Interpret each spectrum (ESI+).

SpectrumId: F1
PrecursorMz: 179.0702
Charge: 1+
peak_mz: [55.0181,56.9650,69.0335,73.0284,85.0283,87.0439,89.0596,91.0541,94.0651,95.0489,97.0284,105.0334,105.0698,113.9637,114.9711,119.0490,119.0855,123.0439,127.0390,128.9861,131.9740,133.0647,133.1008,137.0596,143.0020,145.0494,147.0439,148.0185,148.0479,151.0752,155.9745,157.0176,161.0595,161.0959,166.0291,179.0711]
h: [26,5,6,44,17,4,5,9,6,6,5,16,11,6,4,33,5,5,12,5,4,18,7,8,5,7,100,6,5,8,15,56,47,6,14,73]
Likely formula C10H10O3 ([M+H]+, ion C10H11O3+). RT = 0.4 min.
Annotated peaks: 179.0711 = precursor; 161.0595 = C10H9O2+ (loss of H2O); 151.0752 = C9H11O2+ (loss of CO); 147.0439 = C9H7O2+ (loss of CH4O); 137.0596 = C8H9O2+ (loss of C2H2O); 133.0647 = C9H9O+ (loss of CH2O2); 127.0390 = C6H7O3+ (loss of C4H4); 123.0439 = C7H7O2+ (loss of C3H4O); 119.0490 = C8H7O+ (loss of C2H4O2); 105.0698 = C8H9+ (loss of C2H2O3); 105.0334 = C7H5O+ (loss of C3H6O2); 97.0284 = C5H5O2+ (loss of C5H6O); 95.0489 = C6H7O+ (loss of C4H4O2); 91.0541 = C7H7+ (loss of C3H4O3); 87.0439 = C4H7O2+ (loss of C6H4O); 85.0283 = C4H5O2+ (loss of C6H6O); 73.0284 = C3H5O2+; 69.0335 = C4H5O+; 55.0181 = C3H3O+
Candidates for C10H10O3 [M+H]+, with the chance of each: Methyl 4-hydroxycinnamate, COC(=O)C=Cc1ccc(O)cc1 15%; Coniferyl aldehyde, COc1cc(C=CC=O)ccc1O 14%; 3-(3-hydroxy-4-methoxyphenyl)prop-2-enal, COc1ccc(C=CC=O)cc1O 3%; not listed 68%

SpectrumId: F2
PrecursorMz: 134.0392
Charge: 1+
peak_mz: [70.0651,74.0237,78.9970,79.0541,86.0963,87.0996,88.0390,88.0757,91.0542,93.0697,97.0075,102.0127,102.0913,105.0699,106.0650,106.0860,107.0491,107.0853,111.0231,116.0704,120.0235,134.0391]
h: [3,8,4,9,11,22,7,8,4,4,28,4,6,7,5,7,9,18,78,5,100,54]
Unassigned. RT = 0.4 min

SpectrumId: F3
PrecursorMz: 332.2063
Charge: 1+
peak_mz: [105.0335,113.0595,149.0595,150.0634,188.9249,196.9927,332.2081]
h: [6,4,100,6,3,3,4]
Ion formula probably C16H30NO6+. The call may need more than this one scan. RT = 0.4 min.
Annotated peaks: 332.2081 = precursor; 149.0595 = C9H9O2+; 105.0335 = C7H5O+

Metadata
Source given for the study: built environment
MS platform: Q Exactive
Preparation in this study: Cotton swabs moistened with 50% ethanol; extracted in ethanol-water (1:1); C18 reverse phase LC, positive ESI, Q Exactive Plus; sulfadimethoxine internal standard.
Surface location: floor_addIfOfficeOrLab
Extract: 50% ethanol
Method: C18 positive ESI Q Exactive Plus
Setting: office building
Material: linoleum surface swab
Study: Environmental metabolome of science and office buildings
Tags: built environment
MassIVE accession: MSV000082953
